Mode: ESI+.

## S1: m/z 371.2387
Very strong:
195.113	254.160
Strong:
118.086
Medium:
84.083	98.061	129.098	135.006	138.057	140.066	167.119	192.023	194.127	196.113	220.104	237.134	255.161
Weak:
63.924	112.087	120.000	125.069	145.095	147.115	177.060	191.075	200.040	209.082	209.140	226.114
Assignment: By mass alone: 145.095 C6H13N2O2+, 118.086 C5H12NO2+. Observed at 0.3 min.

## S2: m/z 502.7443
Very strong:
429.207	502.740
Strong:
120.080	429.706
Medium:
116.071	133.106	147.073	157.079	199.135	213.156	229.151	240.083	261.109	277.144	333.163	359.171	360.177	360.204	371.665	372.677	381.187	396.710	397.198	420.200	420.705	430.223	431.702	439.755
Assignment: By mass alone: 116.071 C5H10NO2+. Observed at 4.4 min.

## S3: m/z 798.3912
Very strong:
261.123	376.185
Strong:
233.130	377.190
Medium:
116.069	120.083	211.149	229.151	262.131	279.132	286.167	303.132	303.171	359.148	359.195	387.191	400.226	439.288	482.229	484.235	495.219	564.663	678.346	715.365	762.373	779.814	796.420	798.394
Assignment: Ion C40H56N5O12+, likely [M+H]+ of C40H55N5O12; structure open. This scan alone may not settle the call. Observed at 4.4 min.
Annotated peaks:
m/z 211.149 C16H19+
m/z 233.130 C18H17+
m/z 261.123 C14H17N2O3+
m/z 303.132 C16H19N2O4+
m/z 359.195 C20H27N2O4+
m/z 376.185 C19H26N3O5+
m/z 387.191 C21H27N2O5+
m/z 762.373 C40H52N5O10+ loss of 2 H2O
m/z 798.394 precursor

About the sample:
Organism listed for the study: Homo sapiens
Mass spectrometer: maXis
Preparation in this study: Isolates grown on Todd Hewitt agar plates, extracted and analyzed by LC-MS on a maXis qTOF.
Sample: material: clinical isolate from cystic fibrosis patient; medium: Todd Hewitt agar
Dataset: CF Strains Todd Hewitt Agar
